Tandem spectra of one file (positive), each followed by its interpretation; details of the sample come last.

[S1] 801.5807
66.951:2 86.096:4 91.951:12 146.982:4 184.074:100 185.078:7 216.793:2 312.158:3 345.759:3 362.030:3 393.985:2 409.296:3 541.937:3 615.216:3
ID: A weak lead: PC 36:3;O, C44H82NO9P, [M+H]+. The selected precursor is its M+1 isotope peak. Observed at 7.8 min. Energy setting: 27.5.

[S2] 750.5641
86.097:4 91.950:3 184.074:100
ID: Composition C40H81NO9P+; not identified further. Likely class: Glycerophospholipids. Observed at 7.8 min. Energy setting: 27.5.
Peak formulas, by exact mass: 184.074: C5H15NO4P+

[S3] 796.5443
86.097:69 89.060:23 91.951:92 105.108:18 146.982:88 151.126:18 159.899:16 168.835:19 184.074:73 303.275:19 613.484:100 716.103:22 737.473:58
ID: A weak lead: PC 34:2;O, C42H80NO9P, [M+Na]+. This spectrum alone may not be enough to confirm it. Observed at 7.8 min. Energy setting: 27.5.
Peak formulas, by exact mass: 86.097: C5H12N+ | 146.982: C2H5NaO4P+ | 737.473: C39H71NaO9P+ loss of C3H9N

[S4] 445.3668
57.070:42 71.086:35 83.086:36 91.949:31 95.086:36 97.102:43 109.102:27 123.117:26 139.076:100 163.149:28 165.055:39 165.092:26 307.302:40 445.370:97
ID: Ion formula probably C29H49O3+. Observed at 7.8 min. Energy setting: 27.5.
Peak formulas, by exact mass: 57.070: C4H9+ | 71.086: C5H11+ | 83.086: C6H11+ | 95.086: C7H11+ | 97.102: C7H13+ | 109.102: C8H13+ | 123.117: C9H15+ | 139.076: C8H11O2+ | 163.149: C12H19+ | 165.055: C9H9O3+ | 165.092: C10H13O2+ | 307.302: C21H39O+ loss of C8H10O2 | 445.370: C29H49O3+ precursor
Chance of each structure for C29H48O3 [M+H]+: 0.29 CC(=O)OC1CC2(C)C(CCC3C2CCC2(C)C(C(C)CCCC(C)C)CCC32)CC1=O | 0.12 CC(=O)OC1CC2CCC3C(CCC4(C)C(C(C)CCCC(C)C)CCC34)C2(C)CC1=O | 0.08 CC(=O)OC1CCC2(C)C(C1)C(=O)CC1C2CCC2(C)C(C(C)CCCC(C)C)CCC12 | 0.51 something else

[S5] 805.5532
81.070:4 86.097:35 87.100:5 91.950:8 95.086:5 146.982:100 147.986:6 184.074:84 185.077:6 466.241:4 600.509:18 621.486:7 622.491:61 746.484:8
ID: Ion formula probably C46H79NO8P+. Likely class: Glycerophospholipids. The selected precursor is its M+1 isotope peak. Observed at 7.9 min. Energy setting: 27.5.

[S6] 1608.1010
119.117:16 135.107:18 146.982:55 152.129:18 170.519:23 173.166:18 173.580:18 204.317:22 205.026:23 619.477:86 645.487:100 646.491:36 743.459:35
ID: Ion formula probably C92H157N2O16P2+. Another ion of the same compound would help confirm this. Much of the strong signal is not assigned to this ion. Observed at 7.8 min. Energy setting: 27.5.

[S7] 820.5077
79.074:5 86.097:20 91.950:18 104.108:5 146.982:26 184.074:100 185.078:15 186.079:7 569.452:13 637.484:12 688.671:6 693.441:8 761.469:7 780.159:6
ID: Low-mass fragments fit 104.108 C5H14NO+, 86.097 C5H12N+. No confident formula. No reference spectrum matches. Observed at 7.8 min. Energy setting: 27.5.

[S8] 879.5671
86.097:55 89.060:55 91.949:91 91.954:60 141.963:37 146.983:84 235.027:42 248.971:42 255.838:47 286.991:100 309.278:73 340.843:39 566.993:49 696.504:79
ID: Probably PC 42:9, C50H82NO8P, as [M+Na]+. The selected precursor is its M+1 isotope peak. Observed at 7.8 min. Energy setting: 27.5.

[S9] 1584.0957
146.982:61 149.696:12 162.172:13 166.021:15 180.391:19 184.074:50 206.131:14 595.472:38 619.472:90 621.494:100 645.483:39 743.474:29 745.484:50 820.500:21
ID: Ion formula probably C90H157N2O16P2+. Another ion of the same compound would help confirm this. Much of the strong signal is not assigned to this ion. Observed at 7.9 min. Energy setting: 27.5.

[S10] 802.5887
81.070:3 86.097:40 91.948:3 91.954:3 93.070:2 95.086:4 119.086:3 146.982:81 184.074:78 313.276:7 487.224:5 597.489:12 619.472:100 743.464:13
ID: A weak lead: PC 36:3;O, C44H82NO9P, [M+H]+. The selected precursor is its M+2 isotope peak. The spectrum may be mixed. Observed at 7.9 min. Energy setting: 27.5.

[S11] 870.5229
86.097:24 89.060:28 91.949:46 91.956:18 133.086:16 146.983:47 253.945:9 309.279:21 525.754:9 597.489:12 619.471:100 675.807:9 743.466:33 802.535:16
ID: Low-mass fragments fit 89.060 C4H9O2+, 86.097 C5H12N+. No confident formula. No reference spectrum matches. Observed at 7.8 min. Energy setting: 27.5.

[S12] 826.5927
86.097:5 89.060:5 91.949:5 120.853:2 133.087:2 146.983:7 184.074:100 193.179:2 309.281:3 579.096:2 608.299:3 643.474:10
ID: Low-mass fragments fit 89.060 C4H9O2+, 86.097 C5H12N+. No confident formula. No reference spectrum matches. The spectrum may be mixed. Observed at 7.8 min. Energy setting: 27.5.

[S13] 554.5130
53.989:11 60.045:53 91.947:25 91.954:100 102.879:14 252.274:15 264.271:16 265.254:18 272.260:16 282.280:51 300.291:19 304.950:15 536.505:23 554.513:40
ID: Ion formula probably C34H68NO4+. Observed at 7.9 min. Energy setting: 27.5.
Peak formulas, by exact mass: 60.045: C2H6NO+ | 264.271: C18H34N+ | 265.254: C18H33O+ | 272.260: C16H34NO2+ | 282.280: C18H36NO+ | 300.291: C18H38NO2+ | 536.505: C34H66NO3+ loss of H2O | 554.513: C34H68NO4+ precursor

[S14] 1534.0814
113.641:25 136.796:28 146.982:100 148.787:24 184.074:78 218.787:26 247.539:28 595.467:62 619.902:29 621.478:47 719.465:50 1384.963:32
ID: Composition C84H156N2NaO16P2+; not identified further. Another ion of the same compound would help confirm this. Much of the strong signal is not assigned to this ion. Observed at 7.9 min. Energy setting: 27.5.

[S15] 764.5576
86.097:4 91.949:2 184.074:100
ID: Probably PC O-36:6, C44H78NO7P, as [M+H]+. Observed at 7.9 min. Energy setting: 27.5.
Peak formulas, by exact mass: 184.074: C5H15NO4P+

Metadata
Species: Mus musculus
Acquired on: Thermo Q Exactive Orbitrap
Study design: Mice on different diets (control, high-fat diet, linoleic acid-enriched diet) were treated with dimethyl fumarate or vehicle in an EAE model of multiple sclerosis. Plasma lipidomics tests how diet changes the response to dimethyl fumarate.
This injection: medium: linoleic acid-enriched diet; treatment: vehicle; material: blood plasma; diet: LA; chromatography: Reversed phase; Thermo Acclaim C30 (150 x 2.1mm,3um)
Dataset: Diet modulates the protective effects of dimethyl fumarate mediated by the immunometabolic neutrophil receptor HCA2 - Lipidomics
